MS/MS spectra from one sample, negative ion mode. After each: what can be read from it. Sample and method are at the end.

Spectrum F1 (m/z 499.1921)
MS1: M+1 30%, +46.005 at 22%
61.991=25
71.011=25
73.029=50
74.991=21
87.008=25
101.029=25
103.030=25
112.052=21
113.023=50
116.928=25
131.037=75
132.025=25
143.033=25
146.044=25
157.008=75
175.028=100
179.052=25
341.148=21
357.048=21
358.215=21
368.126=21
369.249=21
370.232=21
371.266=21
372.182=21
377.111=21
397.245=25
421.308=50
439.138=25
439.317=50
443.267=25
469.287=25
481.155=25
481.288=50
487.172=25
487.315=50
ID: By mass alone: 87.008 C3H3O3-, 73.029 C3H5O2-. RT 6.5 min.

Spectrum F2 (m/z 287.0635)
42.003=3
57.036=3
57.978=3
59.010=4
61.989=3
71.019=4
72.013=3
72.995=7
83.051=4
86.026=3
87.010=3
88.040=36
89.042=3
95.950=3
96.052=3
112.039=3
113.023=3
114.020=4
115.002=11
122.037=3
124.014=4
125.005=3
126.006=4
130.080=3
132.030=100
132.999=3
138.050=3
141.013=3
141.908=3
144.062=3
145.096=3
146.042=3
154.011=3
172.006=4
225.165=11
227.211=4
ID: By mass alone: 88.040 C3H6NO2-, 72.995 C2HO3-. RT 6.4 min.

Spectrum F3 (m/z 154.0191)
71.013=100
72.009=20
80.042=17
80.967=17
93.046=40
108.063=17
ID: No annotation. RT 6.4 min.

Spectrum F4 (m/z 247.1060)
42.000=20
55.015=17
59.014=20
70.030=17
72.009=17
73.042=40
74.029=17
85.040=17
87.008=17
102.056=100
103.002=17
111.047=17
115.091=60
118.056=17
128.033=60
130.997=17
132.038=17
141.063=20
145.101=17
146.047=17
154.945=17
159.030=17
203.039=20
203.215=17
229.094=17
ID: By mass alone: 102.056 C4H8NO2-, 87.008 C3H3O3-, 73.042 C2H5N2O-, 72.009 C2H2NO2-, 70.030 C3H4NO-, 59.014 C2H3O2-. RT 6.5 min.

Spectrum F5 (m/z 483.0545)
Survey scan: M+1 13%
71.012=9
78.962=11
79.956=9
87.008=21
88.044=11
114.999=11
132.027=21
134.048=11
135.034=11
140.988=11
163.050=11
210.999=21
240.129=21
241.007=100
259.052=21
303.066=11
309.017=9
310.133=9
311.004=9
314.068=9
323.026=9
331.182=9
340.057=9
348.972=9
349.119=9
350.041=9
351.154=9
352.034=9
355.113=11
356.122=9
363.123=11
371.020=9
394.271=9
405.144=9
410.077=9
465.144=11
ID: By mass alone: 87.008 C3H3O3-. Ranked ion formulas (unconfirmed): C15H21N2O12P2- (score 0.17, explains 80%). RT 6.4 min.

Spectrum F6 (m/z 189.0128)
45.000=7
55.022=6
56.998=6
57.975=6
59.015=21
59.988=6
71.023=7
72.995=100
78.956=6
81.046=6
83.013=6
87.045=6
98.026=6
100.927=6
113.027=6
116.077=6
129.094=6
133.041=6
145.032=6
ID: By mass alone: 56.998 C2HO2-. Ranked ion formulas (unconfirmed): C5H5N2O6- (score 0.45, explains 48%). RT 6.4 min.

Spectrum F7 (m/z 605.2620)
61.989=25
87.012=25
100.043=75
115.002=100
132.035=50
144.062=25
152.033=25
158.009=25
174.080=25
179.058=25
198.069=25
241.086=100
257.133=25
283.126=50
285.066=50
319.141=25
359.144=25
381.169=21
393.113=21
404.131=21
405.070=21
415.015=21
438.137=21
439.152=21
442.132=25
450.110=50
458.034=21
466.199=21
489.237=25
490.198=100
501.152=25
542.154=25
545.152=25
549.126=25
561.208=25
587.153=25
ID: By mass alone: 100.043 C4H6NO2-. RT 6.4 min.

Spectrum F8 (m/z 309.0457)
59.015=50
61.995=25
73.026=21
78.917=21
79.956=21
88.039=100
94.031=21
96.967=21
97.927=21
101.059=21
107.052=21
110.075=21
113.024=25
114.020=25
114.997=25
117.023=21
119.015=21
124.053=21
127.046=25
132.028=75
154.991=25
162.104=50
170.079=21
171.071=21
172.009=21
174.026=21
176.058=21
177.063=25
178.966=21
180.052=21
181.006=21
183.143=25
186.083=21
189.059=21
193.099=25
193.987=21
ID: By mass alone: 114.020 C4H4NO3-, 59.015 C2H3O2-. RT 6.4 min.

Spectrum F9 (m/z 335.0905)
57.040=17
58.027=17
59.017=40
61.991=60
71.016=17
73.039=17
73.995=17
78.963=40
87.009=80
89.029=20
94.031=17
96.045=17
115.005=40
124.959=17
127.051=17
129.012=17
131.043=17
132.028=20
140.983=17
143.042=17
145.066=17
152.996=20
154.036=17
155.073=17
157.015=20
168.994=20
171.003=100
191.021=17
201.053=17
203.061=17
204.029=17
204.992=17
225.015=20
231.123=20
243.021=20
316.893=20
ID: By mass alone: 115.005 C4H3O4-, 87.009 C3H3O3-, 71.016 C3H3O2-. RT 6.4 min.

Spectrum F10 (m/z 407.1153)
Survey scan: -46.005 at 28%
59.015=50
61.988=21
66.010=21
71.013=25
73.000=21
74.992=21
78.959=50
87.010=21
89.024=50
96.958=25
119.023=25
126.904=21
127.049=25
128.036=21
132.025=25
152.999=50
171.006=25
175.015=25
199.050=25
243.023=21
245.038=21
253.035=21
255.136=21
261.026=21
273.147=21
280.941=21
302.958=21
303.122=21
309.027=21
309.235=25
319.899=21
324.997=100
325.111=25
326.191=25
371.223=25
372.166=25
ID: By mass alone: 128.036 C5H6NO3-, 89.024 C3H5O3-, 87.010 C3H3O3-, 71.013 C3H3O2-, 59.015 C2H3O2-. Often a marker: 89.024 (lactate); isomers are possible. RT 6.4 min.

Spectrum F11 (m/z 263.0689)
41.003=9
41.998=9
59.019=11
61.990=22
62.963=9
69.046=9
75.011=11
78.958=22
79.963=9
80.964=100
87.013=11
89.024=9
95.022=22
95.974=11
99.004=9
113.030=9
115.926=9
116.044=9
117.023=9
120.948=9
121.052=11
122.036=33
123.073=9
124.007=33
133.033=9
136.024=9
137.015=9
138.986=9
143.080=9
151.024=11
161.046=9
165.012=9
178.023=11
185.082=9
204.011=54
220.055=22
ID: By mass alone: 89.024 C3H5O3-, 69.046 C3H5N2-, 41.003 C2HO-. RT 6.5 min.

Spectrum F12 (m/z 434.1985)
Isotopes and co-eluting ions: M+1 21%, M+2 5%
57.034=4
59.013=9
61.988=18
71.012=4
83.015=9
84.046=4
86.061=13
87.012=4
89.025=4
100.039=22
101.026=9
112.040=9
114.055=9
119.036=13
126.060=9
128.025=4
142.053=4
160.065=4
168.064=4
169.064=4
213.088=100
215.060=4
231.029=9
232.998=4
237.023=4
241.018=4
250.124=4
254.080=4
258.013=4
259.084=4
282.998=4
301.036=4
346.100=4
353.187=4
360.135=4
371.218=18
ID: By mass alone: 86.061 C4H8NO-, 83.015 C4H3O2-, 59.013 C2H3O2-. RT 6.4 min.

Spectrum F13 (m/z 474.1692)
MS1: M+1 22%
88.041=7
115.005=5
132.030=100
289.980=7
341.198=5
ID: By mass alone: 88.041 C3H6NO2-. Ranked ion formulas (unconfirmed): C23H28N3O6S- (score 0.09, explains 79%). RT 6.4 min.

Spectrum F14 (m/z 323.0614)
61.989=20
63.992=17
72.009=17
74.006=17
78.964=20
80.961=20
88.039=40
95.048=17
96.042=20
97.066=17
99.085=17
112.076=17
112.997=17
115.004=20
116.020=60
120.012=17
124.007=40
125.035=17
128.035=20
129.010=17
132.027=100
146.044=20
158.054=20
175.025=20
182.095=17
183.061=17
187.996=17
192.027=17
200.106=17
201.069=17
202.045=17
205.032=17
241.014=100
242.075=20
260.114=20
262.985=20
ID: By mass alone: 115.004 C4H3O4-, 72.009 C2H2NO2-. RT 6.4 min.

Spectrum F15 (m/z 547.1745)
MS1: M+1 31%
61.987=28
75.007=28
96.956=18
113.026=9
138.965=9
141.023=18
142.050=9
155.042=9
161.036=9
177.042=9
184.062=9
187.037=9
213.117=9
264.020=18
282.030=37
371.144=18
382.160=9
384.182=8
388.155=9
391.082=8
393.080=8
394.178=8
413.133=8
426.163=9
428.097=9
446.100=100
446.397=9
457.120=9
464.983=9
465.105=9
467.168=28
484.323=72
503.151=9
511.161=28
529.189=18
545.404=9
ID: Losses from the precursor: 2 H2O to 511.161, C6H8O6 to 371.144. By mass alone: 113.026 C5H5O3-. RT 6.5 min.

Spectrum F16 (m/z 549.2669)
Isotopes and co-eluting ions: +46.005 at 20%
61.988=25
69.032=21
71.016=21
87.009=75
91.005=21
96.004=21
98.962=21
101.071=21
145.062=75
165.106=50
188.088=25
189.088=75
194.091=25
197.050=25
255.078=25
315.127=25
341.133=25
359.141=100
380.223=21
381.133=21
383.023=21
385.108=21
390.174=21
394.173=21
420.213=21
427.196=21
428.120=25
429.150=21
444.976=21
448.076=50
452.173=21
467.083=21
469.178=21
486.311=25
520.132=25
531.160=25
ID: By mass alone: 101.071 C4H9N2O-, 87.009 C3H3O3-, 71.016 C3H3O2-. RT 6.4 min.

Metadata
Sample origin: Haliotis discus hannai
MS platform: ABI Sciex 5600 TripleTOF
Sample metadata: material: hepatopancreas; method: negative ion mode, HILIC; treatment: 31 °C acute heat for 3 hours; acclimation: 30 °C for 62 days; chromatography: HILIC; Acquity UPLC BEH Amide (100 x 2.1mm, 1.7µm); heat exposure: group H exposure to 31°C for 3hours
Study: Metabolomics Adaptation of Juvenile Pacific Abalone Haliotis discus hannai to Heat Stress
